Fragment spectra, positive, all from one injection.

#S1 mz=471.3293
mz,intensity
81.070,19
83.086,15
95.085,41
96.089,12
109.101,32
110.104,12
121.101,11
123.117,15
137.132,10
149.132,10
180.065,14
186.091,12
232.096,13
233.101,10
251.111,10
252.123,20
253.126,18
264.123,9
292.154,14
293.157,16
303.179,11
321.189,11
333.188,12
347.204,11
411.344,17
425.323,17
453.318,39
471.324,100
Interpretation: Precursor loses H2O to 453.318, CH2O2 to 425.323. Fragments with one fitting formula: 149.132 C11H17+, 137.132 C10H17+, 109.101 C8H13+, 95.085 C7H11+, 83.086 C6H11+, 81.070 C6H9+. Elutes at 403 s.

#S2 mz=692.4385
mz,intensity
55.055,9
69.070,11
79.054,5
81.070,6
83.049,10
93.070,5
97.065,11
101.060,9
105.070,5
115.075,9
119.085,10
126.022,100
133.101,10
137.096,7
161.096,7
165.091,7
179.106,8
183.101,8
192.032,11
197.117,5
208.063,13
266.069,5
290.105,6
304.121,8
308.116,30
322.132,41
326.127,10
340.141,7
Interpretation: Fragments with one fitting formula: 137.096 C9H13O+, 119.085 C9H11+, 115.075 C6H11O2+, 101.060 C5H9O2+, 97.065 C6H9O+, 83.049 C5H7O+, 81.070 C6H9+, 69.070 C5H9+, 55.055 C4H7+. Elutes at 396 s.

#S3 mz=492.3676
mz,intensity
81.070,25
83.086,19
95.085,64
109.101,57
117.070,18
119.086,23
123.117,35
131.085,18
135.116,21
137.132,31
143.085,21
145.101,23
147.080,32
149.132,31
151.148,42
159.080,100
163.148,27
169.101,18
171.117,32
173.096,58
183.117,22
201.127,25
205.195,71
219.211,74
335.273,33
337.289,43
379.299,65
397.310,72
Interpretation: [M+NH4]+ of C29H46O5; a weak lead is CCC1(C)CCCC2(C)C1CCC1(C)C2CC(OC(C)=O)C23CC(O)C2C(C(C)=O)C(O)CC13 or something close to it. (p = 0.50). Elutes at 402 s.
Peak formulas, by exact mass: 397.310 = C27H41O2+ (loss of C2H9NO3) | 379.299 = C27H39O+ (loss of C2H11NO4) | 219.211 = C16H27+ | 205.195 = C15H25+ | 201.127 = C14H17O+ | 183.117 = C14H15+ | 173.096 = C12H13O+ | 171.117 = C13H15+ | 169.101 = C13H13+ | 163.148 = C12H19+ | 159.080 = C11H11O+ | 151.148 = C11H19+ | 149.132 = C11H17+ | 147.080 = C10H11O+ | 145.101 = C11H13+ | 143.085 = C11H11+ | 137.132 = C10H17+ | 131.085 = C10H11+ | 119.086 = C9H11+ | 117.070 = C9H9+ | 109.101 = C8H13+ | 95.085 = C7H11+ | 83.086 = C6H11+ | 81.070 = C6H9+

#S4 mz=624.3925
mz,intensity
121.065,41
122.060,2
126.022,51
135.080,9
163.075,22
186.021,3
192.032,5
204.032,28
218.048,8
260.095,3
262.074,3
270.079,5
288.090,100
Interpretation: Fragments with one fitting formula: 135.080 C9H11O+, 121.065 C8H9O+. Ranked ion formulas (unconfirmed): C34H58NO7S+ 0.12. Elutes at 390 s.

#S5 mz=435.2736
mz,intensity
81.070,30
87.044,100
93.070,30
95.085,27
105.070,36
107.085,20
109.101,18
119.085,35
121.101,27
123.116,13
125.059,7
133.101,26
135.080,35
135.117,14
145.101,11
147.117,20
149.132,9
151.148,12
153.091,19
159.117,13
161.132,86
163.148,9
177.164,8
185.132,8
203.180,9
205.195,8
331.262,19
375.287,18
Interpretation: C25H39O6+; most likely C25H38O6 as [M+H]+. No structure assigned. (p = 0.72). Elutes at 409 s.
Peak formulas, by exact mass: 331.262 = C22H35O2+ (loss of C3H4O4) | 205.195 = C15H25+ | 203.180 = C15H23+ | 185.132 = C14H17+ | 177.164 = C13H21+ | 163.148 = C12H19+ | 161.132 = C12H17+ | 159.117 = C12H15+ | 153.091 = C9H13O2+ | 151.148 = C11H19+ | 149.132 = C11H17+ | 147.117 = C11H15+ | 145.101 = C11H13+ | 135.080 = C9H11O+ | 125.059 = C7H9O2+ | 119.085 = C9H11+ | 109.101 = C8H13+ | 107.085 = C8H11+ | 105.070 = C8H9+ | 95.085 = C7H11+ | 93.070 = C7H9+ | 87.044 = C4H7O2+ | 81.070 = C6H9+

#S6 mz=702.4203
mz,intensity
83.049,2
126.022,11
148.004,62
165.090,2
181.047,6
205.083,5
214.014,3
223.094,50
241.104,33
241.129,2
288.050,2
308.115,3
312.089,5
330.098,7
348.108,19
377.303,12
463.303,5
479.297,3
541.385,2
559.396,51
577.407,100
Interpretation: Ranked ion formulas (unconfirmed): C34H65NNaO10S+ 0.24. Elutes at 401 s.

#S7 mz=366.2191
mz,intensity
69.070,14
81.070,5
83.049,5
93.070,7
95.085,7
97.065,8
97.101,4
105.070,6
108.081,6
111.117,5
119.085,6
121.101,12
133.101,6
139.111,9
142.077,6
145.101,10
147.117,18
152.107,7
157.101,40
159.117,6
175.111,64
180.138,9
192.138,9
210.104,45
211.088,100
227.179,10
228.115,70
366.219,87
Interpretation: Fragments with one fitting formula: 159.117 C12H15+, 157.101 C12H13+, 152.107 C9H14NO+, 147.117 C11H15+, 145.101 C11H13+, 139.111 C9H15O+, 119.085 C9H11+, 111.117 C8H15+, 108.081 C7H10N+, 105.070 C8H9+, 97.065 C6H9O+, 95.085 C7H11+, 93.070 C7H9+, 83.049 C5H7O+, 69.070 C5H9+. Ranked ion formulas (unconfirmed): C21H33ClNO2+ 0.22. Elutes at 405 s.

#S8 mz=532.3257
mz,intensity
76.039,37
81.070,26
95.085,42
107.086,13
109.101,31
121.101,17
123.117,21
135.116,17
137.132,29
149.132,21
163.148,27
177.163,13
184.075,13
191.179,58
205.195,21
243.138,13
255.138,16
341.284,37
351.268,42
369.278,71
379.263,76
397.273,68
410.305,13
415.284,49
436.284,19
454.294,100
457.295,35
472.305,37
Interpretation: C30H46NO7+; most likely C30H45NO7 as [M+H]+. No structure assigned. (p = 0.87). Elutes at 394 s.
Peak formulas, by exact mass: 472.305 = C28H42NO5+ (loss of C2H4O2) | 457.295 = C28H41O5+ (loss of C2H5NO2) | 454.294 = C28H40NO4+ (loss of C2H6O3) | 436.284 = C28H38NO3+ (loss of C2H8O4) | 415.284 = C26H39O4+ (loss of C4H7NO3) | 410.305 = C27H40NO2+ (loss of C3H6O5) | 397.273 = C26H37O3+ (loss of C4H9NO4) | 379.263 = C26H35O2+ (loss of C4H11NO5) | 369.278 = C25H37O2+ (loss of C5H9NO5) | 351.268 = C25H35O+ (loss of C5H11NO6) | 341.284 = C24H37O+ (loss of C6H9NO6) | 255.138 = C17H19O2+ | 243.138 = C16H19O2+ | 205.195 = C15H25+ | 191.179 = C14H23+ | 184.075 = C12H10NO+ | 177.163 = C13H21+ | 163.148 = C12H19+ | 149.132 = C11H17+ | 137.132 = C10H17+ | 109.101 = C8H13+ | 107.086 = C8H11+ | 95.085 = C7H11+ | 81.070 = C6H9+ | 76.039 = C2H6NO2+

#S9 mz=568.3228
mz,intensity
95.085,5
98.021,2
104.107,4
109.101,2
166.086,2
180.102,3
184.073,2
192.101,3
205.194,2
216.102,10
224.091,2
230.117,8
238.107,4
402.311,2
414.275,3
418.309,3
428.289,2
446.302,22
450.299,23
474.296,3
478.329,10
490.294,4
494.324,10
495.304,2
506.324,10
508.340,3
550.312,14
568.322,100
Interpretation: C31H47NNaO7+; most likely C31H47NO7 as [M+Na]+. No structure assigned. This scan alone may not settle the call. (p = 0.81). Elutes at 411 s.
Peak formulas, by exact mass: 568.322 = precursor | 550.312 = C31H45NNaO6+ (loss of H2O) | 506.324 = C30H45NNaO4+ (loss of CH2O3) | 494.324 = C29H45NNaO4+ (loss of C2H2O3) | 478.329 = C29H45NNaO3+ (loss of C2H2O4) | 474.296 = C29H41NNaO3+ (loss of C2H6O4) | 450.299 = C29H40NO3+ (loss of C2H7NaO4) | 446.302 = C28H41NNaO2+ (loss of C3H6O5) | 414.275 = C27H37NNaO+ (loss of C4H10O6) | 238.107 = C12H16NO4+ | 230.117 = C14H16NO2+ | 224.091 = C11H14NO4+ | 216.102 = C13H14NO2+ | 205.194 = C15H25+ | 184.073 = C10H11NNaO+ | 180.102 = C10H14NO2+ | 166.086 = C9H12NO2+ | 109.101 = C8H13+ | 104.107 = C5H14NO+ | 98.021 = C2H5NNaO2+ | 95.085 = C7H11+

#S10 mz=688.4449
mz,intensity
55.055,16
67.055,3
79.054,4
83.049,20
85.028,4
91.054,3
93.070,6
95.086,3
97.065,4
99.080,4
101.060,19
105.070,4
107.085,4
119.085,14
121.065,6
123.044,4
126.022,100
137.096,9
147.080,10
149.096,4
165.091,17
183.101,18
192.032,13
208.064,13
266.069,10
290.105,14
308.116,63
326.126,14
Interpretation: Ranked ion formulas (unconfirmed): C36H66NO9S+ 0.71. If C36H66NO9S+: main product ions: 326.126 C12H24NO7S+, 308.116 C12H22NO6S+, 290.105 C12H20NO5S+, 266.069 C9H16NO6S+, 208.064 C7H14NO4S+, 192.032 C6H10NO4S+, 183.101 C10H15O3+, 165.091 C10H13O2+, 149.096 C10H13O+, 147.080 C10H11O+, 137.096 C9H13O+, 121.065 C8H9O+, 119.085 C9H11+, 105.070 C8H9+, 101.060 C5H9O2+, 99.080 C6H11O+, 93.070 C7H9+, 85.028 C4H5O2+, 83.049 C5H7O+, 55.055 C4H7+. Elutes at 396 s.

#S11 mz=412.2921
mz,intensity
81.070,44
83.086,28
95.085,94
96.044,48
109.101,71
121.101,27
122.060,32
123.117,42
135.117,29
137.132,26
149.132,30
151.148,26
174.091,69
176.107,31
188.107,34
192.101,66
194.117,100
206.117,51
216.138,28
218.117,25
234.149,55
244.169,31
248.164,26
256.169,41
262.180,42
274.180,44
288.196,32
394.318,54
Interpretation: Fragments with one fitting formula: 151.148 C11H19+, 149.132 C11H17+, 137.132 C10H17+, 122.060 C7H8NO+, 109.101 C8H13+, 96.044 C5H6NO+, 95.085 C7H11+, 83.086 C6H11+, 81.070 C6H9+. Elutes at 403 s.

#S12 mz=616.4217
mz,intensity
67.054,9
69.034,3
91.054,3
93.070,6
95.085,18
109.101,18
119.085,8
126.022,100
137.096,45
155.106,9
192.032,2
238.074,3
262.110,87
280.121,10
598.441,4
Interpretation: Fragments with one fitting formula: 155.106 C9H15O2+, 137.096 C9H13O+, 119.085 C9H11+, 109.101 C8H13+, 95.085 C7H11+, 93.070 C7H9+, 67.054 C5H7+. Ranked ion formulas (unconfirmed): C33H62NO7S+ 0.09. Elutes at 402 s.

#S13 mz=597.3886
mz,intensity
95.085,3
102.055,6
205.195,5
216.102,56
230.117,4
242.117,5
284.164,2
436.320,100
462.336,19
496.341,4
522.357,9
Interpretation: Best ion formula, uncertain: C35H53N2O6+. (p = 0.58). Elutes at 392 s.
Peak formulas, by exact mass: 522.357 = C33H48NO4+ (loss of C2H5NO2) | 496.341 = C31H46NO4+ (loss of C4H7NO2) | 462.336 = C31H44NO2+ (loss of C4H9NO4) | 436.320 = C29H42NO2+ (loss of C6H11NO4) | 242.117 = C15H16NO2+ | 216.102 = C13H14NO2+ | 205.195 = C15H25+ | 102.055 = C4H8NO2+

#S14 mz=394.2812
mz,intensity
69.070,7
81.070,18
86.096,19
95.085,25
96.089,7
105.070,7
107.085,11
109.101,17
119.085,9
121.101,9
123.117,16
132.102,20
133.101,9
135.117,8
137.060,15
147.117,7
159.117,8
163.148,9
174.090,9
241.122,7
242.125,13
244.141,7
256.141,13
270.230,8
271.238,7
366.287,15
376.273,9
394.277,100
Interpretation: Precursor loses CO to 366.287. Fragments with one fitting formula: 163.148 C12H19+, 159.117 C12H15+, 147.117 C11H15+, 132.102 C6H14NO2+, 119.085 C9H11+, 109.101 C8H13+, 107.085 C8H11+, 105.070 C8H9+, 95.085 C7H11+, 86.096 C5H12N+, 81.070 C6H9+, 69.070 C5H9+. Often a marker: 86.096 (leucine or isoleucine immonium); isomers are possible. Elutes at 404 s.

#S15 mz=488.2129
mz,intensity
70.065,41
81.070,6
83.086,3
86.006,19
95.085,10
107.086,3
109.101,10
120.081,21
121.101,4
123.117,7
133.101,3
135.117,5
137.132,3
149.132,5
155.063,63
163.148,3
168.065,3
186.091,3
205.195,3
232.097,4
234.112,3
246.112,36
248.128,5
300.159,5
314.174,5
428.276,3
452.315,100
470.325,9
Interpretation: Best ion formula, uncertain: C26H35ClN3O2S+. Class: Carboxylic acids and derivatives. This scan alone may not settle the call. (p = 0.80). Elutes at 389 s.
Peak formulas, by exact mass: 155.063 = C7H11N2S+ | 149.132 = C11H17+ | 120.081 = C8H10N+ | 109.101 = C8H13+ | 95.085 = C7H11+ | 86.006 = C3H4NS+ | 81.070 = C6H9+ | 70.065 = C4H8N+

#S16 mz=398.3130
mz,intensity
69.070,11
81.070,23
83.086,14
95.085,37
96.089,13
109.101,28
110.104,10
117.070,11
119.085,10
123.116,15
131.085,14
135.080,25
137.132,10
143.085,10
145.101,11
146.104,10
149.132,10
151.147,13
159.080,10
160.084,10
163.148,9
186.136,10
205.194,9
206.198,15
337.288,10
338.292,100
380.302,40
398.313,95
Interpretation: The ion is C27H41O2+. The selected precursor is its M+1 isotope peak. (p = 0.98). Elutes at 403 s.

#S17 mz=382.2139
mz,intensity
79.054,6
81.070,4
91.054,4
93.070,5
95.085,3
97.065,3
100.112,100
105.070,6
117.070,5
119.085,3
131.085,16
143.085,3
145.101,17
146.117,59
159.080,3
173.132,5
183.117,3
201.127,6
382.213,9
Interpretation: Ranked ion formulas (unconfirmed): C20H33NO4P+ 0.69; C21H33ClNO3+ 0.08. If C20H33NO4P+: main product ions: 201.127 C14H17O+, 173.132 C13H17+, 145.101 C11H13+, 131.085 C10H11+, 117.070 C9H9+, 105.070 C8H9+, 100.112 C6H14N+, 93.070 C7H9+, 91.054 C7H7+, 79.054 C6H7+. Elutes at 404 s.

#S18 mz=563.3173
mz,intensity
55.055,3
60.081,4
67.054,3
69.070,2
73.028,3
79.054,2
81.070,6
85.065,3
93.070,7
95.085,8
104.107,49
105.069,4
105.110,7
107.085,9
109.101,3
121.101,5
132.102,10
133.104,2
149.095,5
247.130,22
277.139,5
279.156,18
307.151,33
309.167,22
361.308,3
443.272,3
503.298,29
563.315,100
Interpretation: Precursor loses C2H4O2 to 503.298. Fragments with one fitting formula: 132.102 C6H14NO2+, 109.101 C8H13+, 107.085 C8H11+, 105.069 C8H9+, 104.107 C5H14NO+, 95.085 C7H11+, 93.070 C7H9+, 85.065 C5H9O+, 81.070 C6H9+, 73.028 C3H5O2+, 67.054 C5H7+, 60.081 C3H10N+, 55.055 C4H7+. Often a marker: 104.107 (choline); isomers are possible. Elutes at 388 s.

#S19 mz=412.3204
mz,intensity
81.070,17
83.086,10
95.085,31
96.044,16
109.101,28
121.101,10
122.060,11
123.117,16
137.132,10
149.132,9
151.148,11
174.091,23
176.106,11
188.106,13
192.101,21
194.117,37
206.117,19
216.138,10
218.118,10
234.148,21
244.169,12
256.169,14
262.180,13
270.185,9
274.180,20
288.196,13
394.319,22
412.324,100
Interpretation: Ranked ion formulas (unconfirmed): C27H42NO2+ 0.90. If C27H42NO2+: fragments: 288.196 C18H26NO2+, 274.180 C17H24NO2+, 270.185 C18H24NO+, 262.180 C16H24NO2+, 256.169 C17H22NO+, 244.169 C16H22NO+, 234.148 C14H20NO2+, 218.118 C13H16NO2+, 216.138 C14H18NO+, 206.117 C12H16NO2+, 194.117 C11H16NO2+, 192.101 C11H14NO2+, 188.106 C12H14NO+, 176.106 C11H14NO+, 174.091 C11H12NO+, 151.148 C11H19+, 149.132 C11H17+, 137.132 C10H17+, 122.060 C7H8NO+, 109.101 C8H13+, 96.044 C5H6NO+, 95.085 C7H11+, 83.086 C6H11+, 81.070 C6H9+. Elutes at 403 s.

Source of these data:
Source given for the study: environmental samples
MS platform: Q Exactive
Preparation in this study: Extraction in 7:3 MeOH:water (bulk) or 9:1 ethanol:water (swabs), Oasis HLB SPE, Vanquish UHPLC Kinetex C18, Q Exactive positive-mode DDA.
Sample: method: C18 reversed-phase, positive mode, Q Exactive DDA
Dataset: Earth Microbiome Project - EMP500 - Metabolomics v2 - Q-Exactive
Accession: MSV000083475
